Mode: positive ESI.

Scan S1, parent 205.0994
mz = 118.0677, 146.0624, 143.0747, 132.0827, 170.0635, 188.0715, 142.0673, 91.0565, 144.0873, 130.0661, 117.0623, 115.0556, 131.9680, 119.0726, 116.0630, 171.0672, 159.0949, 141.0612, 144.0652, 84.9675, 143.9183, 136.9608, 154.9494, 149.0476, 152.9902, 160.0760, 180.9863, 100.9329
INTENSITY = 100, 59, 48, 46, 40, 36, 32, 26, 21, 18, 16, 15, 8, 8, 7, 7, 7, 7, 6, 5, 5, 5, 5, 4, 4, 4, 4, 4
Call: Tentative composition C11H13N2O2+. A better scan would help confirm this. Some main peaks are unassigned, so the spectrum may be mixed. Observed at 1.9 min.

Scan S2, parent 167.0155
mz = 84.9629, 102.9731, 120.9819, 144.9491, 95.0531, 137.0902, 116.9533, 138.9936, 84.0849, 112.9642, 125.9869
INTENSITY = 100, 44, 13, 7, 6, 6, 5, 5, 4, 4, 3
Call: Likely inorganic or metal-containing ion. Observed at 1.9 min.

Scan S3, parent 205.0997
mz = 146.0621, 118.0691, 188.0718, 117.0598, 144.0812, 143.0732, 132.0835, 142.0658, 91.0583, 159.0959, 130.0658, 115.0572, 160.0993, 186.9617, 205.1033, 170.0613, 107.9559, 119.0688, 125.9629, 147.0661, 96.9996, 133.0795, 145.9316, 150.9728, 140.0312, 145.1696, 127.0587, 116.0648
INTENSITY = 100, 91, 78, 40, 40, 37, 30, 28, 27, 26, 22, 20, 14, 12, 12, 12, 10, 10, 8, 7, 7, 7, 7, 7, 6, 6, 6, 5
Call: Small ions: 142.0658 C10H8N+, 130.0658 C9H8N+. Possible markers: 130.0658 (indole methylene). Observed at 1.9 min.

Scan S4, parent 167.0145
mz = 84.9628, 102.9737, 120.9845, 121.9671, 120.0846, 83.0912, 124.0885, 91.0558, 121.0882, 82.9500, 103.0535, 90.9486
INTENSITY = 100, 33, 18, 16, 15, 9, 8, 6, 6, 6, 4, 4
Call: Likely inorganic or metal-containing ion. Observed at 2.0 min.

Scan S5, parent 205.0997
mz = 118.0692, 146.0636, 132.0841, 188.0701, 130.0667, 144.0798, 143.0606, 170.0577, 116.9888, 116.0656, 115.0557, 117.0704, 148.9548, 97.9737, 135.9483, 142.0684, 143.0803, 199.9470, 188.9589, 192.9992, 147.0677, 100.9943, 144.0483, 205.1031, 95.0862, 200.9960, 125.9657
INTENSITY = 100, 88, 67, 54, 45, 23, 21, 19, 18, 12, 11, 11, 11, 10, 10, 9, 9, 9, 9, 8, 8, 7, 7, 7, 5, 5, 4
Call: Losses from the precursor: C2H5NO2 to 130.0667. Formula candidates: C8H17N2O2S+ 0.54. If right, neutral C8H16N2O2S, [M+H]+. If C8H17N2O2S+: fragment formulas: 146.0636 C6H12NOS+, 144.0483 C6H10NOS+, 143.0803 C6H11N2O2+, 142.0684 C7H12NS+, 132.0841 C6H14NS+, 118.0692 C5H12NS+, 95.0862 C7H11+. Observed at 2.0 min.

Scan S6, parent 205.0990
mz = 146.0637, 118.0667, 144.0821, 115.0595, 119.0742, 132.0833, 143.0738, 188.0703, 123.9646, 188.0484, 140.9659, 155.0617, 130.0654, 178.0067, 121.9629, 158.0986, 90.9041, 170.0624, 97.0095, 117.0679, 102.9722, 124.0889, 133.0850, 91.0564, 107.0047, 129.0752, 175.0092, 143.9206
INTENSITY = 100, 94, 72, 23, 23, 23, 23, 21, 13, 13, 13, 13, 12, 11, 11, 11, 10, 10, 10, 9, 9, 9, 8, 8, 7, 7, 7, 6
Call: Tentative composition C11H13N2O2+. A better scan would help confirm this. Observed at 2.0 min.
Fragment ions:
  118.0667 C8H8N+ (loss of C3H5NO2)
  130.0654 C9H8N+ (loss of C2H5NO2)
  144.0821 C10H10N+ (loss of CH3NO2)
  155.0617 C10H7N2+ (loss of CH6O2)
  188.0703 C11H10NO2+ (loss of NH3)
Chance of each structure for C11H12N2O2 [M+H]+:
  16% Tryptophan, NC(Cc1c[nH]c2ccccc12)C(=O)O
  84% something else

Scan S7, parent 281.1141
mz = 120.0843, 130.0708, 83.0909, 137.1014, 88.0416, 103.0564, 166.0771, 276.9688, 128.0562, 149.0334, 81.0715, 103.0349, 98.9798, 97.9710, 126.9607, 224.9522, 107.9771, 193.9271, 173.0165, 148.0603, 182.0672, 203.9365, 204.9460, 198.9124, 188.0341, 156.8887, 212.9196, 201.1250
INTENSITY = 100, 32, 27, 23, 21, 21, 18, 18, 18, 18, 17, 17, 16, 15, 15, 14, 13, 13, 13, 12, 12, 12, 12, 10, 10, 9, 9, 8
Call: Small ions: 81.0715 C6H9+. Observed at 2.1 min.

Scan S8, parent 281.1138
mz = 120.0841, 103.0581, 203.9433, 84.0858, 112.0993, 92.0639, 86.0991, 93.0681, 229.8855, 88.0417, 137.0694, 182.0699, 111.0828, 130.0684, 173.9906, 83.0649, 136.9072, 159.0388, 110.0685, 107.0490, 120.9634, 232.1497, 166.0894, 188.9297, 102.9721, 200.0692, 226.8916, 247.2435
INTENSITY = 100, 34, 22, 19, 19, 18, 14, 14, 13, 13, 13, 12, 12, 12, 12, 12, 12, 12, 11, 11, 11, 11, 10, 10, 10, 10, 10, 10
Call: Tentative composition C13H17N2O5+. Some main peaks are unassigned, so the spectrum may be mixed. Observed at 2.1 min.

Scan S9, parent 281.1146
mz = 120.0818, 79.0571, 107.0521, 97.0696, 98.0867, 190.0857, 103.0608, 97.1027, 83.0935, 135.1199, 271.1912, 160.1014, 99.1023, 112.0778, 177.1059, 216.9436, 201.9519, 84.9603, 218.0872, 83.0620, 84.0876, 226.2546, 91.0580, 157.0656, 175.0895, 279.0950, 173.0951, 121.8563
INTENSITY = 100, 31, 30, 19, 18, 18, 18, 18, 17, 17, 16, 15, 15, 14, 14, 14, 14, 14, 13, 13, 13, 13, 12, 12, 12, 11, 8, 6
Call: Small ions: 120.0818 C8H10N+, 97.1027 C7H13+, 83.0620 C4H7N2+. Possible markers: 120.0818 (phenylalanine immonium). Observed at 2.1 min.

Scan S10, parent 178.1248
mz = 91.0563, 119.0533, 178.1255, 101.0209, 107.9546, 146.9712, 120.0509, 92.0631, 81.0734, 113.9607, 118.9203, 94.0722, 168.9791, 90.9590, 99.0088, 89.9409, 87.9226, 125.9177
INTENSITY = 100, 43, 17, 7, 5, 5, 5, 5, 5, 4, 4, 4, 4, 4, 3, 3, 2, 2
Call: Formula candidates: C8H20NOS+ 0.21. Observed at 2.2 min.

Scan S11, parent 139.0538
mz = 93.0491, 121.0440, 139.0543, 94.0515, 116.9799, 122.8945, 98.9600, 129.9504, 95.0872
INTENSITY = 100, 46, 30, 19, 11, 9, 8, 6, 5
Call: Losses from the precursor: H2O to 121.0440, CH2O2 to 93.0491. Formula candidates: C3H11N2O2S+ 0.66. If right, neutral C3H10N2O2S, [M+H]+. If C3H11N2O2S+: main product ions: 121.0440 C3H9N2OS+, 93.0491 C2H9N2S+. Observed at 2.2 min.

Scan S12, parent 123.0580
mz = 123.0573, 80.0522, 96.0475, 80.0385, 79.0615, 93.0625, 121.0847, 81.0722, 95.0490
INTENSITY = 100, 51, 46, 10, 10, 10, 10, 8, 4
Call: Losses from the precursor: HCN to 96.0475, HNCO to 80.0522. Observed at 2.2 min.

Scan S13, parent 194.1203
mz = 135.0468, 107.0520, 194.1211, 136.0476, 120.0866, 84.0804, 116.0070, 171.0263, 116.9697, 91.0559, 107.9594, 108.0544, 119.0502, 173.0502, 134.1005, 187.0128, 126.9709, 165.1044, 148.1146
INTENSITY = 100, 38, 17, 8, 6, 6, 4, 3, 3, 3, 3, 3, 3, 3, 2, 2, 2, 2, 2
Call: Losses from the precursor: C3H9N to 135.0468. Formula candidates: C8H20NO2S+ 0.56. If right, neutral C8H19NO2S, [M+H]+. If C8H20NO2S+: peaks explained: 135.0468 C5H11O2S+, 107.0520 C4H11OS+, 84.0804 C5H10N+. Observed at 2.2 min.

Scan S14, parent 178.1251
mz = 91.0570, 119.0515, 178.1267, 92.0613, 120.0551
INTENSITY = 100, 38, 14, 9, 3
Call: Losses from the precursor: C3H9N to 119.0515. Formula candidates: C8H20NOS+ 0.08. Observed at 2.2 min.

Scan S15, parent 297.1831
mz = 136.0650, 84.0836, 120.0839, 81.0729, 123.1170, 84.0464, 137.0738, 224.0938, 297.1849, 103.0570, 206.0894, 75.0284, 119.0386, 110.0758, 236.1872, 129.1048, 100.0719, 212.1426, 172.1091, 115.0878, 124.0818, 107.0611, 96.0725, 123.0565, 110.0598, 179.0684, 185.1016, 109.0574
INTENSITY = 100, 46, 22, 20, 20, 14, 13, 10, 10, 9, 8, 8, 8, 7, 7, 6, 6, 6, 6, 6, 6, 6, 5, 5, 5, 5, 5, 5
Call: Small ions: 123.1170 C9H15+, 115.0878 C5H11N2O+. Observed at 2.2 min.

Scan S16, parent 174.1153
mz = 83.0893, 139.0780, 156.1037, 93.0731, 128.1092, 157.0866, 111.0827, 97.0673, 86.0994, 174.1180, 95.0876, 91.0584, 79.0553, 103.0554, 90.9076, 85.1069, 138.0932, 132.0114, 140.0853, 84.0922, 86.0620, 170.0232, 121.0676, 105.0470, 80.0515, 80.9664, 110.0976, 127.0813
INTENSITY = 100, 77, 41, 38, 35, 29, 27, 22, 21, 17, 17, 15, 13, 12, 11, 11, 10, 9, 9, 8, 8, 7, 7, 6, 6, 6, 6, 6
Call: Losses from the precursor: H2O + NH3 to 139.0780, CH2O2 to 128.1092. Small ions: 110.0976 C7H12N+, 103.0554 C8H7+. Observed at 2.2 min.

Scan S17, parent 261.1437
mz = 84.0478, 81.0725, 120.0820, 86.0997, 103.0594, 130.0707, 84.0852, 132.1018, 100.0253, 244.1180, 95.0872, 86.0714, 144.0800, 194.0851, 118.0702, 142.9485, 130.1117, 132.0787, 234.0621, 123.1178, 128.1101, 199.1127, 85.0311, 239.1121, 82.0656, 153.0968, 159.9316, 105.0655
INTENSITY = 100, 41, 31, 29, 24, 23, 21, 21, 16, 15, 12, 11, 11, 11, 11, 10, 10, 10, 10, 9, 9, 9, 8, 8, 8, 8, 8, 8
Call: Tentative composition C11H21N2O5+. A better scan would help confirm this. Observed at 2.2 min.

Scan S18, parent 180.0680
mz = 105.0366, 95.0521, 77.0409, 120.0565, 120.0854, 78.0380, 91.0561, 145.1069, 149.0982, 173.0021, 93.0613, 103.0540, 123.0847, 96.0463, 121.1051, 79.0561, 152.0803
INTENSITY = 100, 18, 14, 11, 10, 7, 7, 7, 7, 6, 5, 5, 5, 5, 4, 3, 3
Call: Losses from the precursor: C2H5NO2 to 105.0366. Formula candidates: C6H14NO3S+ 0.21. Observed at 2.3 min.

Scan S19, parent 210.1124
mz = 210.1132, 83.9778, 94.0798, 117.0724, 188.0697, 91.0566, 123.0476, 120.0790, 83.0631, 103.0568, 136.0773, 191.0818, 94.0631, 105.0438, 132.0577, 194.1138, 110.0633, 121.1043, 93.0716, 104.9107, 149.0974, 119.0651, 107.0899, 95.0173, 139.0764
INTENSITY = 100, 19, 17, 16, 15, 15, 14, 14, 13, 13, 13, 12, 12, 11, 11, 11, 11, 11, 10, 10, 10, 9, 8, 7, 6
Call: Tentative composition C11H16NO3+. Observed at 2.3 min.

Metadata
Organism or sample type: Mus musculus
Mass spectrometer: maXis
Material: ear tissue
Data set: Molecular changes associated with cutaneous leishmaniasis
MassIVE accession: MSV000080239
